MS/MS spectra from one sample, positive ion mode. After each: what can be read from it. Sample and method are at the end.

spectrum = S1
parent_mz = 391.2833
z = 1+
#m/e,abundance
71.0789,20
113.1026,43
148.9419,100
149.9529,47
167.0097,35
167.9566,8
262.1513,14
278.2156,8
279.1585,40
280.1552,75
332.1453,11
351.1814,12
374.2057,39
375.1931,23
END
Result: Tentative composition C24H39O4+. Much of the strong signal is not assigned to this ion. tR 33.5 min.

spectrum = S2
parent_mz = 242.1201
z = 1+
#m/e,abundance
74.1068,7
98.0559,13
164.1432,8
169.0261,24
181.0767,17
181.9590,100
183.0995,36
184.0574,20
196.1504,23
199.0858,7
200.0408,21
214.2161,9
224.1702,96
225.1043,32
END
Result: Tentative composition C12H20NO2S+. This scan alone may not settle the call. Much of the strong signal is not assigned to this ion. tR 33.5 min.

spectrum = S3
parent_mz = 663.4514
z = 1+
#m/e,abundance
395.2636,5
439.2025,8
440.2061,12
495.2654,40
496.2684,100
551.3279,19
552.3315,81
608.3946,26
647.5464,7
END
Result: Composition C42H64O4P+; not identified further. tR 33.9 min.

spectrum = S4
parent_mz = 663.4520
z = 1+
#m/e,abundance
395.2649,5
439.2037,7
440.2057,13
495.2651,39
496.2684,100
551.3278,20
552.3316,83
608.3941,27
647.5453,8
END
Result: Composition C42H64O4P+; not identified further. tR 33.5 min.

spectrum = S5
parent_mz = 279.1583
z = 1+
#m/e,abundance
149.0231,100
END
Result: Likely formula C16H22O4 ([M+H]+, ion C16H23O4+). Class: Benzene and substituted derivatives. Estimated probability 0.80. tR 33.3 min.
Chance of each structure for C16H22O4 [M+H]+: Dibutyl phthalate, CCCCOC(=O)c1ccccc1C(=O)OCCCC (0.27); Diisobutyl phthalate, CC(C)COC(=O)c1ccccc1C(=O)OCC(C)C (0.05); Octyl hydrogen phthalate, CCCCCCCCOC(=O)c1ccccc1C(=O)O (0.05); not listed (0.63)
Fragment ions: m/z 149.0231 C8H5O3+

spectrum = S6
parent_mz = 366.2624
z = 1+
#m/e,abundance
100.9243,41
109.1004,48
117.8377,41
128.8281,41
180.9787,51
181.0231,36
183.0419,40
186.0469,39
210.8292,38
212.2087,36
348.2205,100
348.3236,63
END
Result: Tentative composition C21H36NO4+. This scan alone may not settle the call. tR 33.5 min.

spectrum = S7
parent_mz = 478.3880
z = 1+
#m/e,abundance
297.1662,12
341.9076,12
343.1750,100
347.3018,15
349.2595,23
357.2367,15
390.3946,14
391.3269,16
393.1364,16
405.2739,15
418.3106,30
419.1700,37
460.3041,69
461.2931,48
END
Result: Tentative composition C29H52NO4+. Much of the strong signal is not assigned to this ion. tR 33.4 min.

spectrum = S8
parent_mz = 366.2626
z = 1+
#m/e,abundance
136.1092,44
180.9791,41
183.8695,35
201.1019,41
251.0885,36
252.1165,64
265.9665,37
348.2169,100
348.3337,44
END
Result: Tentative composition C21H36NO4+. This scan alone may not settle the call. tR 33.7 min.

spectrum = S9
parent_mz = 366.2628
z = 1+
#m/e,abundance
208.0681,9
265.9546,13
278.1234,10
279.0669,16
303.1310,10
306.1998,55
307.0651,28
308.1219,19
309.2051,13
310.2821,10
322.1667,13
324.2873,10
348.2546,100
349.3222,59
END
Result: Tentative composition C21H36NO4+. Much of the strong signal is not assigned to this ion. tR 33.3 min.

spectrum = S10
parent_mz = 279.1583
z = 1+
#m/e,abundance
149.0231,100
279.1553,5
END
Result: Likely formula C16H22O4 ([M+H]+, ion C16H23O4+). Class: Benzene and substituted derivatives. Estimated probability 0.79. tR 33.8 min.
Chance of each structure for C16H22O4 [M+H]+: Dibutyl phthalate, CCCCOC(=O)c1ccccc1C(=O)OCCCC (0.27); Diisobutyl phthalate, CC(C)COC(=O)c1ccccc1C(=O)OCC(C)C (0.07); Octyl hydrogen phthalate, CCCCCCCCOC(=O)c1ccccc1C(=O)O (0.07); not listed (0.59)
Fragment ions: m/z 149.0231 C8H5O3+

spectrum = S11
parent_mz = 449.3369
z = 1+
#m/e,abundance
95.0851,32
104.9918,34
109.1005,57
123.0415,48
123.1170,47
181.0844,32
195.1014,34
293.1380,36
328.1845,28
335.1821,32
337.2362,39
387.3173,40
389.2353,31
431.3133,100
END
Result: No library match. No formula scored well. Low-mass fragments fit 123.1170 C9H15+, 109.1005 C8H13+, 95.0851 C7H11+. tR 33.7 min.

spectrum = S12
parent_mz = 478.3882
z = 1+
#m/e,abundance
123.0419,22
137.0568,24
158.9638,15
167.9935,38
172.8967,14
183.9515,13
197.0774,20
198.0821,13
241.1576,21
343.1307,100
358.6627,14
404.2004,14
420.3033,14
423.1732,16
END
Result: Tentative composition C29H52NO4+. This scan alone may not settle the call. tR 33.8 min.

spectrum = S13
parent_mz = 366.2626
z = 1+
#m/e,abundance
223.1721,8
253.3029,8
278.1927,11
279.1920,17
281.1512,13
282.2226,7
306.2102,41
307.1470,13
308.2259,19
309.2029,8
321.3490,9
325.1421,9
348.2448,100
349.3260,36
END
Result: Tentative composition C21H36NO4+. Much of the strong signal is not assigned to this ion. tR 33.7 min.

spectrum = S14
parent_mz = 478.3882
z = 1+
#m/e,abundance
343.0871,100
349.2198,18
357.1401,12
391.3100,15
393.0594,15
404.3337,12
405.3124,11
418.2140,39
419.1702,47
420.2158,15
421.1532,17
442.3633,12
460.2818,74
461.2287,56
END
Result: Tentative composition C29H52NO4+. This scan alone may not settle the call. Much of the strong signal is not assigned to this ion. tR 33.8 min.

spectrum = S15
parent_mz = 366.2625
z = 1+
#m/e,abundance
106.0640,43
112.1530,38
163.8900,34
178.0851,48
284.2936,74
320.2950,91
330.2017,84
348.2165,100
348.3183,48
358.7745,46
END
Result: Tentative composition C21H36NO4+. This scan alone may not settle the call. tR 33.9 min.

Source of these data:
Sample origin: Homo sapiens
Acquired on: LTQ Velos ETD
Preparation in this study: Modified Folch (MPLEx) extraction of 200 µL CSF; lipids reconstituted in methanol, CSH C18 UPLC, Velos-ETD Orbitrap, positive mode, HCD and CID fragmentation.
This injection: material: cerebrospinal fluid; method: lipidomics LC-MS/MS positive mode; clinical group: undiagnosed disease patient or family member
Project: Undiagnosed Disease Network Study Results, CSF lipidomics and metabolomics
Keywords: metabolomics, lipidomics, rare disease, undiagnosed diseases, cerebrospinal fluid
